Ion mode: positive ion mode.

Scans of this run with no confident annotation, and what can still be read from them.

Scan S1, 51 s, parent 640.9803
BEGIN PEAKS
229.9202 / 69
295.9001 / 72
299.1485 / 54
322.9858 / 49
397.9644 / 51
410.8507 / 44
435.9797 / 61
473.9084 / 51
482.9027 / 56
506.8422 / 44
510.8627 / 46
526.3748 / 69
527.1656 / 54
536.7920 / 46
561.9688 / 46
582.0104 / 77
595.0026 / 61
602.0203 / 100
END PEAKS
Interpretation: Likely inorganic or metal-containing ion.

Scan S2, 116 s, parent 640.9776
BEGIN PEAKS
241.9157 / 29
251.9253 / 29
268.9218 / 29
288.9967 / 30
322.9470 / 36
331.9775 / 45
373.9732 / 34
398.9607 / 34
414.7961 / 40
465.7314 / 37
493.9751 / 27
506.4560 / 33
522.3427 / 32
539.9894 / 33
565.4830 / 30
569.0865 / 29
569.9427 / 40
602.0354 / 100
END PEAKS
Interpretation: Likely inorganic or metal-containing ion.

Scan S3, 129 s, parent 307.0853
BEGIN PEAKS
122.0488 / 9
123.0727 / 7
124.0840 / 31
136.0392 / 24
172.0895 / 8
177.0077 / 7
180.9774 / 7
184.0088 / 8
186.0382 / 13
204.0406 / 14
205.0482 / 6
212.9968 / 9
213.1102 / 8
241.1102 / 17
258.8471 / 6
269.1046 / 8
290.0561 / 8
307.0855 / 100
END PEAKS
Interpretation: Ion C13H15N4O3S+, likely [M+H]+ of C13H14N4O3S; structure open.

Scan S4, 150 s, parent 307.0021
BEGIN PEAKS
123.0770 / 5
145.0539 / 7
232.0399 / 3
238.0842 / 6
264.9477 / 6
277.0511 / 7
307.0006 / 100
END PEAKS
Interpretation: Composition C10H9ClN4NaO2S+; not identified further. This ion alone may not settle the call.

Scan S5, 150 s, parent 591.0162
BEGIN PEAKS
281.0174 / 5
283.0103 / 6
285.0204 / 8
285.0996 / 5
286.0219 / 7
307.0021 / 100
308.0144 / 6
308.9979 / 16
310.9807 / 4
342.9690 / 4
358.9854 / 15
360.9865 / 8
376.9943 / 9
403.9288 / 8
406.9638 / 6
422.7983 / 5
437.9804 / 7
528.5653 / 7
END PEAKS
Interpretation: Composition C20H18Cl2N8NaO4S2+; not identified further. A better scan would help confirm this.

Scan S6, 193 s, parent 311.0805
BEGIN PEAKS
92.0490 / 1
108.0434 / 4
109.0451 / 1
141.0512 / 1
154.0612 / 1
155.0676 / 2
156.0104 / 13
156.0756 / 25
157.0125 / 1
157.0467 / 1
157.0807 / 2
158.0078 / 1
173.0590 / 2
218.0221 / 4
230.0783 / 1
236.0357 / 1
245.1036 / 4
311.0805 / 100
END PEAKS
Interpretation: [M+H]+ of C12H14N4O4S, probably Sulfadimethoxine, COc1cc(NS(=O)(=O)c2ccc(N)cc2)nc(OC)n1.
Peak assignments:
108.0434 C6H6NO+
156.0104 C6H6NO2S+ from *S(=O)(=O)c1ccc(N)cc1
156.0756 C6H10N3O2+ from *Nc1cc(OC)nc(OC)n1
218.0221 C6H8N3O4S+ from *S(=O)(=O)Nc1cc(OC)nc(OC)n1
245.1036 C12H13N4O2+
311.0805 C12H15N4O4S+ precursor
Possible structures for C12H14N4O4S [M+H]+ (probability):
Sulfadimethoxine, COc1cc(NS(=O)(=O)c2ccc(N)cc2)nc(OC)n1: 0.79
sulphamoprine, COc1cc(OC)nc(NS(=O)(=O)c2ccc(N)cc2)n1: 0.09
Sulfadoxine, COc1ncnc(NS(=O)(=O)c2ccc(N)cc2)c1OC: 0.05
none of these: 0.07

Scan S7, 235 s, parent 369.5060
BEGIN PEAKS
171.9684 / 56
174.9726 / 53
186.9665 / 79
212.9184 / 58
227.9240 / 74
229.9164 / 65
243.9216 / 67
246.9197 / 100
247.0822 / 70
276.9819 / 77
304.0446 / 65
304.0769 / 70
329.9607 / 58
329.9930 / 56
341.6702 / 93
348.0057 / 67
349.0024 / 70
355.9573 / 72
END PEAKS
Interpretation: Likely inorganic or metal-containing ion.

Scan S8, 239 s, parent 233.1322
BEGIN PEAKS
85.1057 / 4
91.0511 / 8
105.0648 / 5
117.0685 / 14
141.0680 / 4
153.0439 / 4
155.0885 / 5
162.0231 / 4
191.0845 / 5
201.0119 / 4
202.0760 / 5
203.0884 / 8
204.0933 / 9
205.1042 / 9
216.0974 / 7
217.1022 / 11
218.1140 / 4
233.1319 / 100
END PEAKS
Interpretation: Composition C18H17+; not identified further. A better scan would help confirm this.

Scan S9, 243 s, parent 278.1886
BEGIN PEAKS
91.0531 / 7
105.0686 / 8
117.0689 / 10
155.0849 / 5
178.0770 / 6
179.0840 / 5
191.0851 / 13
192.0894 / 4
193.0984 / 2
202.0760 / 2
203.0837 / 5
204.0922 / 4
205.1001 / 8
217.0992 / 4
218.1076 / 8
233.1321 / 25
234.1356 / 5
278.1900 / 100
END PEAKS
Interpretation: By mass alone: 155.0849 C12H11+.

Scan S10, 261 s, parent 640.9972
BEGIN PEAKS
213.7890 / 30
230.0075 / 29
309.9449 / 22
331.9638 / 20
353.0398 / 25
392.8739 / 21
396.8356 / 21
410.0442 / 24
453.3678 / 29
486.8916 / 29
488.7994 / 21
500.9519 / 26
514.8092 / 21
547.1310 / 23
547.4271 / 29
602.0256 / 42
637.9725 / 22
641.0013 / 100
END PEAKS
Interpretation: Likely inorganic or metal-containing ion.

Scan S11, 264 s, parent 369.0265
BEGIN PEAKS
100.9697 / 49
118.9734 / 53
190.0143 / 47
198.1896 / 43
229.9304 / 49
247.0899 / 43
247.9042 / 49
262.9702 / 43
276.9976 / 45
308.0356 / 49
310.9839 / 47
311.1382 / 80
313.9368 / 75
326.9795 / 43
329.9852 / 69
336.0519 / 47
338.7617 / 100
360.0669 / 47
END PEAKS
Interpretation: Likely inorganic or metal-containing ion.

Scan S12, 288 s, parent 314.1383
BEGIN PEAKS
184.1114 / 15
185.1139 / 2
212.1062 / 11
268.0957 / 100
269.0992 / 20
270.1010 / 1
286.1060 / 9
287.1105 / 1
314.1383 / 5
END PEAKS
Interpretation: [M+H]+ of C18H19NO4, probably Coumarin 314, CCOC(=O)c1cc2cc3c4c(c2oc1=O)CCCN4CCC3.
Peak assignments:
184.1114 C13H14N+
212.1062 C14H14NO+
268.0957 C16H14NO3+
286.1060 C16H16NO4+
314.1383 C18H20NO4+ precursor
Possible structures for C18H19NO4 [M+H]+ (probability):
Coumarin 314, CCOC(=O)c1cc2cc3c4c(c2oc1=O)CCCN4CCC3: 0.89
none of these: 0.11

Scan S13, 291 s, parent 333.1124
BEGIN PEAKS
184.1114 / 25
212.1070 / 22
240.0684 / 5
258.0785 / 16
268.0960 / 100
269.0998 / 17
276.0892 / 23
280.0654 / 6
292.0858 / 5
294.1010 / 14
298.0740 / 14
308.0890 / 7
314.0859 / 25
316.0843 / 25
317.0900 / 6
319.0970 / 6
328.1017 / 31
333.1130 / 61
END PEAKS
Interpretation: Likely metal adduct ion.

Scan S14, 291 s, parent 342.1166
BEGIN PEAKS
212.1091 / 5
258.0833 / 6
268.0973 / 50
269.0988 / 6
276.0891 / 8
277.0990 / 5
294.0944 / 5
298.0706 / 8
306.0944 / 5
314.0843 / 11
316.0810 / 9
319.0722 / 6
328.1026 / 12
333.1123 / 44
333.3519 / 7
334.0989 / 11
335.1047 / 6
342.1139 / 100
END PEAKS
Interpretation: Neutral losses: C2H4 to 314.0843, 2 H2O to 306.0944.

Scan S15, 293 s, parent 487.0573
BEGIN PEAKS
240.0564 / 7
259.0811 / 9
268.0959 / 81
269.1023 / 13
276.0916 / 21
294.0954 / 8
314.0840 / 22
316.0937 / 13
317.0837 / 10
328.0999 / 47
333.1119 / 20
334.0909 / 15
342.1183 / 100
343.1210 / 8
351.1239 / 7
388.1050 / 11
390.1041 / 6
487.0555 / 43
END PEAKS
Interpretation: Ranked ion formulas (unconfirmed): C20H20KN2O8S+ 0.13.

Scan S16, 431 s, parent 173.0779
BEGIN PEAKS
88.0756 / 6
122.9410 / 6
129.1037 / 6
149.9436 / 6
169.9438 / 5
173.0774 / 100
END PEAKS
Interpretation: Likely inorganic or metal-containing ion. A better scan would help confirm this.

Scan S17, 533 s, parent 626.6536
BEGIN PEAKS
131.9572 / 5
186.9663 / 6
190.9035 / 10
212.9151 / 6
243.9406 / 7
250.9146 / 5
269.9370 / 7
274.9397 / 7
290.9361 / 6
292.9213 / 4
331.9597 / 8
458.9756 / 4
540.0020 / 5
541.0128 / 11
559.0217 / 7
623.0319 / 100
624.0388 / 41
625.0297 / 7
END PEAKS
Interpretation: Likely inorganic or metal-containing ion.

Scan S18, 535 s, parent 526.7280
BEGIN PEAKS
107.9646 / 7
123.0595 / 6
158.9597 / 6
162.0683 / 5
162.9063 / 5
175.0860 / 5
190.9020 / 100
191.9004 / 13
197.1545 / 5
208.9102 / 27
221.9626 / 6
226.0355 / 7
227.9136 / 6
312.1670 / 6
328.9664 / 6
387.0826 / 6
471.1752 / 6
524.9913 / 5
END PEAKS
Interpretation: Likely inorganic or metal-containing ion. A better scan would help confirm this.
